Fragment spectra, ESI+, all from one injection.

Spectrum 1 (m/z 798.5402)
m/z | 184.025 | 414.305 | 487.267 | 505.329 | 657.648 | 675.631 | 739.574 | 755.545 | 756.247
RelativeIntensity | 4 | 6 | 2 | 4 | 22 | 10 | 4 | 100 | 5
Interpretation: Ion formula C45H78NNaO7P+; adduct and structure open. This scan alone may not settle the call. Much of the strong signal is not assigned to this ion. RT = 3414 s

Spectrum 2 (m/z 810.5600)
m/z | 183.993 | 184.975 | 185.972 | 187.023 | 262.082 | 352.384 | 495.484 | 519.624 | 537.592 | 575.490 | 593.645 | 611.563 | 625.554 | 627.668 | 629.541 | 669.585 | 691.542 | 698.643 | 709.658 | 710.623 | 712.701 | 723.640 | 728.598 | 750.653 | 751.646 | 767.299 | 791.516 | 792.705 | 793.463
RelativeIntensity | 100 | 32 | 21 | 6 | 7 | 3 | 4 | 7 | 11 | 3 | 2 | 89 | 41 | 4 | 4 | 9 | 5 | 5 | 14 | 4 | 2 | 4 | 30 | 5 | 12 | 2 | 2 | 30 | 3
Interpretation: Best ion formula, uncertain: C45H81NO9P+. RT = 3070 s.
Annotated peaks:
183.993 C7H5O4P+•
187.023 C7H7O6+
625.554 C42H73O3+ (loss of C3H8NO6P)
691.542 C42H76O5P+ (loss of C3H5NO4)

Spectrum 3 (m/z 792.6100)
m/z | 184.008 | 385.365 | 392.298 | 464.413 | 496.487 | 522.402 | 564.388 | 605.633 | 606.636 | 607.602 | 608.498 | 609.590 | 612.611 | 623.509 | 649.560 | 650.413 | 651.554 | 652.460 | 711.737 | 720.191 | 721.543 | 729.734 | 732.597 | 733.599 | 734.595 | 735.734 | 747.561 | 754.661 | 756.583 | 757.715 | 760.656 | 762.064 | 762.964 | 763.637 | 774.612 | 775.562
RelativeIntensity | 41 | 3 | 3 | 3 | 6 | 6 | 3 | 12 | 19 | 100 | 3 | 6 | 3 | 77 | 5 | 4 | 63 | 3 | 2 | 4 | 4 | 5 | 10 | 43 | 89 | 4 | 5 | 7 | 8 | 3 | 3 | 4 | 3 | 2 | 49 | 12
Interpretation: A weak lead: PS O-37:0, C43H86NO9P, [M+H]+. RT = 3067 s

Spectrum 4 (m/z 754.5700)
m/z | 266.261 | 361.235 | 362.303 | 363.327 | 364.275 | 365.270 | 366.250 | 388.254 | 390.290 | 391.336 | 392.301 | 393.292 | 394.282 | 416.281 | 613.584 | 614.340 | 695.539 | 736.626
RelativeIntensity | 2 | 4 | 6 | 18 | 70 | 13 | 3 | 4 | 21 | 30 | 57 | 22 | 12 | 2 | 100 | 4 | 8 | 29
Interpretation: Best ion formula, uncertain: C43H81NO7P+. This scan alone may not settle the call. Estimated probability 0.69. RT = 3509 s.
Annotated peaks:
363.327 C24H43O2+
365.270 C22H37O4+
391.336 C29H43+
695.539 C41H76O6P+ (loss of C2H5NO)

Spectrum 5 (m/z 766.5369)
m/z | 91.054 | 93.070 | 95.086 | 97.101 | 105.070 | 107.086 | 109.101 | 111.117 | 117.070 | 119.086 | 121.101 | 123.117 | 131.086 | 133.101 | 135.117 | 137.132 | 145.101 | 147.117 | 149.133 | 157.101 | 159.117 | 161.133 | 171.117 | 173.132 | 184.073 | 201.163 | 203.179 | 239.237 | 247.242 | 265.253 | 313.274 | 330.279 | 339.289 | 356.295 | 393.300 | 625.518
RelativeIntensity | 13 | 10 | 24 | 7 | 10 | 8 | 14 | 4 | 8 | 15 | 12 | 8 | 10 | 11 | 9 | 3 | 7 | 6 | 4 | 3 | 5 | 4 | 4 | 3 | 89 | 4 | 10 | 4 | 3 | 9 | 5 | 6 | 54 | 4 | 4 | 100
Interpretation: Ion formula C43H77NO8P+; adduct and structure open. Estimated probability 1.00. RT = 3145 s.
Annotated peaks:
91.054 C7H7+
93.070 C7H9+
95.086 C7H11+
97.101 C7H13+
105.070 C8H9+
107.086 C8H11+
109.101 C8H13+
117.070 C9H9+
119.086 C9H11+
121.101 C9H13+
123.117 C9H15+
131.086 C10H11+
133.101 C10H13+
135.117 C10H15+
145.101 C11H13+
147.117 C11H15+
149.133 C11H17+
159.117 C12H15+
171.117 C13H15+
184.073 C5H15NO4P+
203.179 C15H23+
239.237 C16H31O+
265.253 C18H33O+
313.274 C19H37O3+
330.279 C22H36NO+
339.289 C21H39O3+
393.300 C24H41O4+

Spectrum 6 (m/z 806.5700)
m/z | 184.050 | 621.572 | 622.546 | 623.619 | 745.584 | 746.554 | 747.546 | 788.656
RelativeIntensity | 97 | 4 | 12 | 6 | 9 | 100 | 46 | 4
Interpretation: Best ion formula, uncertain: C46H81NO8P+. RT = 3145 s

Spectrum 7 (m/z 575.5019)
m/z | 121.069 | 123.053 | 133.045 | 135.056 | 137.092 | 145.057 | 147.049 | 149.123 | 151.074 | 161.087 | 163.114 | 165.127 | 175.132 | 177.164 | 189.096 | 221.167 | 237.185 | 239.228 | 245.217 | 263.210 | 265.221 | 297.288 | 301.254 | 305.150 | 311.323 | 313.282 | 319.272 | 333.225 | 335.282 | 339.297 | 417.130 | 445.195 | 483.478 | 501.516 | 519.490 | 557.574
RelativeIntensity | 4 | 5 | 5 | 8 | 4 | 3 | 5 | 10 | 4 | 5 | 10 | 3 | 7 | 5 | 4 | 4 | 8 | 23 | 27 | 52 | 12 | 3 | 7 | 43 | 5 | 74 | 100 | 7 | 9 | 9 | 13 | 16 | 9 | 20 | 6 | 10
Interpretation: Ion formula C37H67O4+; adduct and structure open. This scan alone may not settle the call. Much of the strong signal is not assigned to this ion. RT = 3477 s

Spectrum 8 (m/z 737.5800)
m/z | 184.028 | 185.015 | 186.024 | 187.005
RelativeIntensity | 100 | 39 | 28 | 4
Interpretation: A weak lead: PE 34:0, C39H78NO8P, [M+NH4]+. Estimated probability 0.53. RT = 3263 s

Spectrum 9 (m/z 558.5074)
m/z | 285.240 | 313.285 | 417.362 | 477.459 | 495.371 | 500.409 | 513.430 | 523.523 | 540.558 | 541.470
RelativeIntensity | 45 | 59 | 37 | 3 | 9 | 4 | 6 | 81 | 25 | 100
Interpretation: Best ion formula, uncertain: C33H68NO5+. RT = 3416 s

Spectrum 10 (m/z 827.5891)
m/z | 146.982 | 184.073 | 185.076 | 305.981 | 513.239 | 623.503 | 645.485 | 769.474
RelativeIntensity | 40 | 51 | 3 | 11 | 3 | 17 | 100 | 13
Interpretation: Best ion formula, uncertain: C45H84N2O9P+. This ion alone may not settle the call. Estimated probability 0.75. RT = 3067 s.
Annotated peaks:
184.073 C5H15NO4P+

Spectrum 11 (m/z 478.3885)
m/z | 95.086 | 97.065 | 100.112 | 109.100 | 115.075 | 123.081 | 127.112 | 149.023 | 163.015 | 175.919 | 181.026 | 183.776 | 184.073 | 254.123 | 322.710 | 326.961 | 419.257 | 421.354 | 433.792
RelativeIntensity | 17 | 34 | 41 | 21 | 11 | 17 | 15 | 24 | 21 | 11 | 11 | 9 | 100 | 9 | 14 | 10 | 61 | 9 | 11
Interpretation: Small ions: 127.112 C8H15O+, 123.081 C8H11O+, 100.112 C6H14N+, 97.065 C6H9O+, 95.086 C7H11+. No confident formula. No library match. RT = 3222 s

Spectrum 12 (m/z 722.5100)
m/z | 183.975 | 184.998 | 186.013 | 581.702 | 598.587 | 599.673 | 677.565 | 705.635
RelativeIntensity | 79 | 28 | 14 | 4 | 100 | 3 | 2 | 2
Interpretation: Ion formula C41H73NO7P+; adduct and structure open. This scan alone may not settle the call. RT = 3510 s

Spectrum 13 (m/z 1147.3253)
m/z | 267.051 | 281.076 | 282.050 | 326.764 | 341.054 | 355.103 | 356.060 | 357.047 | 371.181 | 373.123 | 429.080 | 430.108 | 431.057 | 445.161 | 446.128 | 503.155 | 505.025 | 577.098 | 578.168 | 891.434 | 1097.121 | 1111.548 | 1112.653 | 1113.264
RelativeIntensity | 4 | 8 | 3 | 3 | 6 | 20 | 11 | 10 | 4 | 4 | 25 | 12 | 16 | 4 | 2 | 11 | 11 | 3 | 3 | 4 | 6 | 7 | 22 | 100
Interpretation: Best ion formula, uncertain: C54H60NaO26+. Much of the strong signal is not assigned to this ion. RT = 3535 s

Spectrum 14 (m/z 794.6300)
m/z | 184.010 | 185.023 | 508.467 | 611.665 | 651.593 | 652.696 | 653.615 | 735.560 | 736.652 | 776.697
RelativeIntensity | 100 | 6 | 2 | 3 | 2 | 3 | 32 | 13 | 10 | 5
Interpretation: Precursor loses C3H9N to 735.560, C2H8NO4P to 653.615. No confident formula. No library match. RT = 3279 s

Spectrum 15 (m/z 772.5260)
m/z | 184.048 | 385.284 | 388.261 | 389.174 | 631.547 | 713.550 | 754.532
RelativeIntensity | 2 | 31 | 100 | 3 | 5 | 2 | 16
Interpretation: Ion formula C45H75NO7P+; adduct and structure open. This scan alone may not settle the call. Estimated probability 0.97. RT = 3055 s.
Annotated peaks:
388.261 C20H39NO4P+
631.547 C44H71O2+ (loss of CH4NO5P)

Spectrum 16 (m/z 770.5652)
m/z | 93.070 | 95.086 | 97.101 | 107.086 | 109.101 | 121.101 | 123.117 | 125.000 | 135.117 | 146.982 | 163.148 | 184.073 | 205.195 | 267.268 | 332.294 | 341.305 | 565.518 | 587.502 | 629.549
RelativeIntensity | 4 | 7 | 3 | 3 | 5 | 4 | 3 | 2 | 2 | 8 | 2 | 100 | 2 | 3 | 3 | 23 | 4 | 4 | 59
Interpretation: Ion formula C43H81NO8P+; adduct and structure open. This scan alone may not settle the call. Estimated probability 0.91. RT = 3464 s.
Annotated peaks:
95.086 C7H11+
109.101 C8H13+
184.073 C5H15NO4P+
341.305 C21H41O3+
587.502 C38H67O4+ (loss of C5H14NO4P)
629.549 C41H73O4+ (loss of C2H8NO4P)

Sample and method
Organism: Mus musculus
Acquired on: LTQ Orbitrap Velos
Sample metadata: time: 1 days; material: lung; method: lipidomics LC-MS/MS positive mode, LTQ Orbitrap Velos
Dataset: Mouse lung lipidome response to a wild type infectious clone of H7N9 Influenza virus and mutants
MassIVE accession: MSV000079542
